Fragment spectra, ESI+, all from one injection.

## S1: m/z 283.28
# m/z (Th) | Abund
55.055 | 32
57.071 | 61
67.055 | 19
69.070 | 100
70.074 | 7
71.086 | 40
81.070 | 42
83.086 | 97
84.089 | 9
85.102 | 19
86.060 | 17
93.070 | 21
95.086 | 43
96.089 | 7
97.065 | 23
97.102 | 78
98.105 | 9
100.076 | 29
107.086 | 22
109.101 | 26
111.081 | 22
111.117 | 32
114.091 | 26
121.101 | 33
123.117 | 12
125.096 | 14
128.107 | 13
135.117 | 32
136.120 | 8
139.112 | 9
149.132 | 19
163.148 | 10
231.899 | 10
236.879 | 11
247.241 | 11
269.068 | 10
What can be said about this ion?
By mass alone: 83.086 C6H11+, 81.070 C6H9+, 71.086 C5H11+, 69.070 C5H9+. tR 7.6 min.

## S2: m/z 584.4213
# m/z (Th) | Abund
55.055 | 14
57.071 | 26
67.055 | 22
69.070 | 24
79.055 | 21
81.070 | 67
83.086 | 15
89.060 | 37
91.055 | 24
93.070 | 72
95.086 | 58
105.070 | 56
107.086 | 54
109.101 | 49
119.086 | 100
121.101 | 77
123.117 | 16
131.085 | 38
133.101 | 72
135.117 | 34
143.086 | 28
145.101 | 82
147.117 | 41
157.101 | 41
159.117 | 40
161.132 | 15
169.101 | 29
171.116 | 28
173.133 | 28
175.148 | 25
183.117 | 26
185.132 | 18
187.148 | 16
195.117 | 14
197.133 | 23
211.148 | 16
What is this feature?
By mass alone: 173.133 C13H17+, 169.101 C13H13+, 161.132 C12H17+, 159.117 C12H15+, 157.101 C12H13+, 147.117 C11H15+, 145.101 C11H13+, 143.086 C11H11+, 135.117 C10H15+, 133.101 C10H13+, 131.085 C10H11+, 123.117 C9H15+, 119.086 C9H11+, 109.101 C8H13+, 107.086 C8H11+, 105.070 C8H9+, 95.086 C7H11+, 93.070 C7H9+, 91.055 C7H7+, 89.060 C4H9O2+, 83.086 C6H11+, 81.070 C6H9+, 79.055 C6H7+, 69.070 C5H9+. tR 7.6 min.

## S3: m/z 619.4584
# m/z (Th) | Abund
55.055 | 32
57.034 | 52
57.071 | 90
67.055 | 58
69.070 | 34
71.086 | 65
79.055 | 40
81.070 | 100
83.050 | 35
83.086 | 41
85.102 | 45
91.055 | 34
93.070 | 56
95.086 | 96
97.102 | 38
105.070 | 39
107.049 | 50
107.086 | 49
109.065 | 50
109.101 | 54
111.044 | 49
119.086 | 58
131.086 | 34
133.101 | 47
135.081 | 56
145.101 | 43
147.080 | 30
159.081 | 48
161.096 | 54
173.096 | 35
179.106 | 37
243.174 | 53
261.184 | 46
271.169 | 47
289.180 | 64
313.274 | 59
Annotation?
By mass alone: 161.096 C11H13O+, 145.101 C11H13+, 135.081 C9H11O+, 133.101 C10H13+, 131.086 C10H11+, 119.086 C9H11+, 111.044 C6H7O2+, 109.101 C8H13+, 109.065 C7H9O+, 107.086 C8H11+, 107.049 C7H7O+, 105.070 C8H9+, 97.102 C7H13+, 95.086 C7H11+, 93.070 C7H9+, 91.055 C7H7+, 85.102 C6H13+, 83.086 C6H11+, 83.050 C5H7O+, 81.070 C6H9+, 79.055 C6H7+, 69.070 C5H9+. tR 7.6 min.

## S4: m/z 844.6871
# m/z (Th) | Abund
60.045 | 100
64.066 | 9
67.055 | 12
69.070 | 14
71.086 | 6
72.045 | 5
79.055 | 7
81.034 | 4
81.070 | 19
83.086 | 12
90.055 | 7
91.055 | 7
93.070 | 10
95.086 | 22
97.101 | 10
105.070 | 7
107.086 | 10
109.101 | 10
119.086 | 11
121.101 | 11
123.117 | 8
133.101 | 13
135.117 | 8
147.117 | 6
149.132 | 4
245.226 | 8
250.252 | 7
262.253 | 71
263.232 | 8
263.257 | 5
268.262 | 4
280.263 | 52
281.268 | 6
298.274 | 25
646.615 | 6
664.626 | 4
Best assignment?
By mass alone: 147.117 C11H15+, 135.117 C10H15+, 133.101 C10H13+, 123.117 C9H15+, 119.086 C9H11+, 109.101 C8H13+, 107.086 C8H11+, 105.070 C8H9+, 97.101 C7H13+, 95.086 C7H11+, 93.070 C7H9+, 91.055 C7H7+, 90.055 C3H8NO2+, 83.086 C6H11+, 81.070 C6H9+, 79.055 C6H7+, 69.070 C5H9+, 67.055 C5H7+. tR 7.7 min.

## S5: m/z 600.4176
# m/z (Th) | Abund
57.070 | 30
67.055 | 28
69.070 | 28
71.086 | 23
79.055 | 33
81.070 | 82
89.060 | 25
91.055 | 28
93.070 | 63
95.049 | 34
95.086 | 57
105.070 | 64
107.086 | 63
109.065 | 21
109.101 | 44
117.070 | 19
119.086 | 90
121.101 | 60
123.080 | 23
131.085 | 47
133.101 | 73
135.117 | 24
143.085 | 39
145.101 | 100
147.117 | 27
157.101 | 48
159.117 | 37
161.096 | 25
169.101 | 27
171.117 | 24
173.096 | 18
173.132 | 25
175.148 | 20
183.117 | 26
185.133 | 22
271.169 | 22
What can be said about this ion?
By mass alone: 173.096 C12H13O+, 171.117 C13H15+, 169.101 C13H13+, 161.096 C11H13O+, 159.117 C12H15+, 147.117 C11H15+, 145.101 C11H13+, 143.085 C11H11+, 135.117 C10H15+, 133.101 C10H13+, 131.085 C10H11+, 123.080 C8H11O+, 119.086 C9H11+, 117.070 C9H9+, 109.101 C8H13+, 109.065 C7H9O+, 107.086 C8H11+, 105.070 C8H9+, 95.086 C7H11+, 95.049 C6H7O+, 93.070 C7H9+, 91.055 C7H7+, 89.060 C4H9O2+, 81.070 C6H9+, 79.055 C6H7+, 71.086 C5H11+, 69.070 C5H9+, 67.055 C5H7+. tR 7.7 min.

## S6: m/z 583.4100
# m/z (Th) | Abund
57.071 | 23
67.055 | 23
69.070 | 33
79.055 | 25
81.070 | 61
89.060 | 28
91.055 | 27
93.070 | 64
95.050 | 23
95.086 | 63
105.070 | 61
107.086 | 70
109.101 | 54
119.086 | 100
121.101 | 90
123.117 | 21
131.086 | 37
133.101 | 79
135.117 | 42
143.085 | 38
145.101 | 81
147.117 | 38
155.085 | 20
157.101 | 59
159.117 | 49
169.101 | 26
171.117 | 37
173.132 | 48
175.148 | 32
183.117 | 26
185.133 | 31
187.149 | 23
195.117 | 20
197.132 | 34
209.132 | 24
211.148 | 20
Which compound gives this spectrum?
By mass alone: 173.132 C13H17+, 171.117 C13H15+, 169.101 C13H13+, 159.117 C12H15+, 157.101 C12H13+, 155.085 C12H11+, 147.117 C11H15+, 145.101 C11H13+, 143.085 C11H11+, 135.117 C10H15+, 133.101 C10H13+, 131.086 C10H11+, 123.117 C9H15+, 119.086 C9H11+, 109.101 C8H13+, 107.086 C8H11+, 105.070 C8H9+, 95.086 C7H11+, 95.050 C6H7O+, 93.070 C7H9+, 91.055 C7H7+, 89.060 C4H9O2+, 81.070 C6H9+, 79.055 C6H7+, 69.070 C5H9+. tR 7.7 min.

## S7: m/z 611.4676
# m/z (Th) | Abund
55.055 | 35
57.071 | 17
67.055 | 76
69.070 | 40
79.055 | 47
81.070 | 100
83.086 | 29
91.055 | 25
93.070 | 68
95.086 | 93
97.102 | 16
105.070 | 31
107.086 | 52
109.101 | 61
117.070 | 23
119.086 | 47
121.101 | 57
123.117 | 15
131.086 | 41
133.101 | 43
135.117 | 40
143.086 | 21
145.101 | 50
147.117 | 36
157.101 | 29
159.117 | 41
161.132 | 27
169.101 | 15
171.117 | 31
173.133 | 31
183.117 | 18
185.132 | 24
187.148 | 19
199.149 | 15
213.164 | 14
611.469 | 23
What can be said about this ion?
By mass alone: 173.133 C13H17+, 171.117 C13H15+, 169.101 C13H13+, 161.132 C12H17+, 159.117 C12H15+, 157.101 C12H13+, 147.117 C11H15+, 145.101 C11H13+, 143.086 C11H11+, 135.117 C10H15+, 133.101 C10H13+, 131.086 C10H11+, 123.117 C9H15+, 119.086 C9H11+, 117.070 C9H9+, 109.101 C8H13+, 107.086 C8H11+, 105.070 C8H9+, 95.086 C7H11+, 93.070 C7H9+, 91.055 C7H7+, 83.086 C6H11+, 81.070 C6H9+, 79.055 C6H7+, 69.070 C5H9+. tR 7.7 min.

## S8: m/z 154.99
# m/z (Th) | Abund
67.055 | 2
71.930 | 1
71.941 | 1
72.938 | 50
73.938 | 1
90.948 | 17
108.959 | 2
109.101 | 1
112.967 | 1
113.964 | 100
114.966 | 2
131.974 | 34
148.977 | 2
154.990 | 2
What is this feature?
Likely inorganic or metal-containing ion. Estimated probability 0.80. tR 7.7 min.

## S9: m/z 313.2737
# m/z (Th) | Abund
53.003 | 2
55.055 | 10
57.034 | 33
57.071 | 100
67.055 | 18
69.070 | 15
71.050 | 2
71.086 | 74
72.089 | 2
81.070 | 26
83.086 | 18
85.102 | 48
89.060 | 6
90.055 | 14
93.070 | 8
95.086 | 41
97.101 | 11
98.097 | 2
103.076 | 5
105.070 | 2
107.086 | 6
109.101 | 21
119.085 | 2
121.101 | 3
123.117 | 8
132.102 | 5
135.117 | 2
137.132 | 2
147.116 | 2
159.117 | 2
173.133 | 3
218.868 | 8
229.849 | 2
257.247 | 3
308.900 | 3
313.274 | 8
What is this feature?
By mass alone: 123.117 C9H15+, 109.101 C8H13+, 107.086 C8H11+, 103.076 C5H11O2+, 97.101 C7H13+, 95.086 C7H11+, 93.070 C7H9+, 90.055 C3H8NO2+, 89.060 C4H9O2+, 85.102 C6H13+, 83.086 C6H11+, 81.070 C6H9+, 71.086 C5H11+, 69.070 C5H9+, 67.055 C5H7+. tR 7.7 min.

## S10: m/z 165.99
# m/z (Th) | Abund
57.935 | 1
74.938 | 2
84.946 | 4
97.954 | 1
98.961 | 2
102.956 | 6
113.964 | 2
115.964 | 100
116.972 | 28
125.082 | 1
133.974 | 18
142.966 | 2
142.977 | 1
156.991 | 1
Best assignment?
Likely inorganic or metal-containing ion. Estimated probability 0.80. tR 7.7 min.

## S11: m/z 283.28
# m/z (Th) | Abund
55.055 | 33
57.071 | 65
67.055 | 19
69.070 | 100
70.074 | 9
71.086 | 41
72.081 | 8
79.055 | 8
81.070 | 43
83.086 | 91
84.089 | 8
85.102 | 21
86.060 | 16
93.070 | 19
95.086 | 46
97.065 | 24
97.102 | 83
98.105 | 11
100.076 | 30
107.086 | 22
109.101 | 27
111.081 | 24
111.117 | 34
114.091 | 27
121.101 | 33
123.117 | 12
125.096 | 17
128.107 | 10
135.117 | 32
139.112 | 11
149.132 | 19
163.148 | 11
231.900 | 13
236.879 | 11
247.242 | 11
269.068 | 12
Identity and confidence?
By mass alone: 83.086 C6H11+, 81.070 C6H9+, 79.055 C6H7+, 72.081 C4H10N+, 71.086 C5H11+, 69.070 C5H9+, 67.055 C5H7+. tR 7.7 min.

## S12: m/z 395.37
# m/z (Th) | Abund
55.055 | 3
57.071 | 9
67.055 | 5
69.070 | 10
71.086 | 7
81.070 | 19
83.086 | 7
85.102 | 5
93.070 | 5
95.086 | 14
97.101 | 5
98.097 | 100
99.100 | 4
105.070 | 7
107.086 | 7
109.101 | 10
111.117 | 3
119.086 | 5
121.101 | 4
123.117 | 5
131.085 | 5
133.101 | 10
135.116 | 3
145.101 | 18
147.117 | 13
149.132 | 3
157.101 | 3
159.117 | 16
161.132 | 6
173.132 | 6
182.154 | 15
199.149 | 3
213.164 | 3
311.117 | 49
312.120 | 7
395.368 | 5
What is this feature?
By mass alone: 173.132 C13H17+, 159.117 C12H15+, 147.117 C11H15+, 145.101 C11H13+, 133.101 C10H13+, 131.085 C10H11+, 123.117 C9H15+, 109.101 C8H13+, 107.086 C8H11+, 105.070 C8H9+, 98.097 C6H12N+, 97.101 C7H13+, 95.086 C7H11+, 93.070 C7H9+, 85.102 C6H13+, 83.086 C6H11+, 81.070 C6H9+, 71.086 C5H11+, 69.070 C5H9+. tR 7.7 min.

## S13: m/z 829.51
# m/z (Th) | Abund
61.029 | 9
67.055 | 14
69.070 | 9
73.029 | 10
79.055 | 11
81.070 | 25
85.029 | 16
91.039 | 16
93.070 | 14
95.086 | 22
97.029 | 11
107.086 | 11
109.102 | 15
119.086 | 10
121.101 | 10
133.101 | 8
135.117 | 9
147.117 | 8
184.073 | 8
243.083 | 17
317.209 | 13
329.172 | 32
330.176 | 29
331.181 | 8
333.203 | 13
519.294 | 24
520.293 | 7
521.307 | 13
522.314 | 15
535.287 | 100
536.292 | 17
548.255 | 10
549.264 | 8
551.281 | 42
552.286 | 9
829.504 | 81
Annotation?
By mass alone: 147.117 C11H15+, 135.117 C10H15+, 133.101 C10H13+, 119.086 C9H11+, 109.102 C8H13+, 107.086 C8H11+, 97.029 C5H5O2+, 95.086 C7H11+, 93.070 C7H9+, 91.039 C3H7O3+, 85.029 C4H5O2+, 81.070 C6H9+, 79.055 C6H7+, 73.029 C3H5O2+, 69.070 C5H9+, 67.055 C5H7+, 61.029 C2H5O2+. tR 7.7 min.

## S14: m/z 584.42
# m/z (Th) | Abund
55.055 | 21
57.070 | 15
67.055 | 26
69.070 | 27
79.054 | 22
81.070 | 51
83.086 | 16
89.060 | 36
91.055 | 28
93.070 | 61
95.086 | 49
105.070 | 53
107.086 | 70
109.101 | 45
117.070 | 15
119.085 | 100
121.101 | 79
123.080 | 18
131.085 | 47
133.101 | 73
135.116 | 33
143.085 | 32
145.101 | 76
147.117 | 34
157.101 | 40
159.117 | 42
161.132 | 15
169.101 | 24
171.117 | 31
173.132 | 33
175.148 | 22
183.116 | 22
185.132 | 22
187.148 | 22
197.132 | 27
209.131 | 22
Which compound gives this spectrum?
By mass alone: 171.117 C13H15+, 169.101 C13H13+, 161.132 C12H17+, 159.117 C12H15+, 157.101 C12H13+, 147.117 C11H15+, 143.085 C11H11+, 133.101 C10H13+, 131.085 C10H11+, 123.080 C8H11O+, 119.085 C9H11+, 117.070 C9H9+, 109.101 C8H13+, 107.086 C8H11+, 105.070 C8H9+, 95.086 C7H11+, 93.070 C7H9+, 91.055 C7H7+, 89.060 C4H9O2+, 83.086 C6H11+, 81.070 C6H9+, 79.054 C6H7+, 69.070 C5H9+, 67.055 C5H7+. tR 7.7 min.

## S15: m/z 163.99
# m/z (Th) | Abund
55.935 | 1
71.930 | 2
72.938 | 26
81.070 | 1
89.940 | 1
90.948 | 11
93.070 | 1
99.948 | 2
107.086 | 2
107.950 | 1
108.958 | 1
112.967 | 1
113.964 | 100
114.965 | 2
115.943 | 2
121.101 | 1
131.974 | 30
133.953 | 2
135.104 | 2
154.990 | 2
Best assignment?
Likely inorganic or metal-containing ion. Estimated probability 0.80. tR 7.7 min.

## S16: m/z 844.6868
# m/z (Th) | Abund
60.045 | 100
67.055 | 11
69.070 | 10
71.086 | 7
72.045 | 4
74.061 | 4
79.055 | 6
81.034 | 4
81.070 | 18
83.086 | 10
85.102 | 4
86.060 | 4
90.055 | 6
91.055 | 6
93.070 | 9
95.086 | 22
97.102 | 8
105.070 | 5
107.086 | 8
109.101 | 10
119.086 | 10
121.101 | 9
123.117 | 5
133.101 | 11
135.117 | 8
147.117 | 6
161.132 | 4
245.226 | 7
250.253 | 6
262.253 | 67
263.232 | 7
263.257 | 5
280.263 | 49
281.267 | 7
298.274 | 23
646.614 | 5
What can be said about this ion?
By mass alone: 147.117 C11H15+, 135.117 C10H15+, 133.101 C10H13+, 123.117 C9H15+, 119.086 C9H11+, 109.101 C8H13+, 107.086 C8H11+, 97.102 C7H13+, 95.086 C7H11+, 93.070 C7H9+, 91.055 C7H7+, 90.055 C3H8NO2+, 83.086 C6H11+, 81.070 C6H9+, 79.055 C6H7+, 69.070 C5H9+. tR 7.7 min.

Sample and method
Organism: Euphorbiaceae
MS platform: Q-Exactive Plus
Preparation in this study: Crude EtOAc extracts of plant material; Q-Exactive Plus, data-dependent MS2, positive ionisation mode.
Material: plant crude extract
Method: Q-Exactive Plus, ddMS2, positive mode
Extract: ethyl acetate
Setting: New Caledonia
Dataset: New Caledonian Euphorbiaceae part1
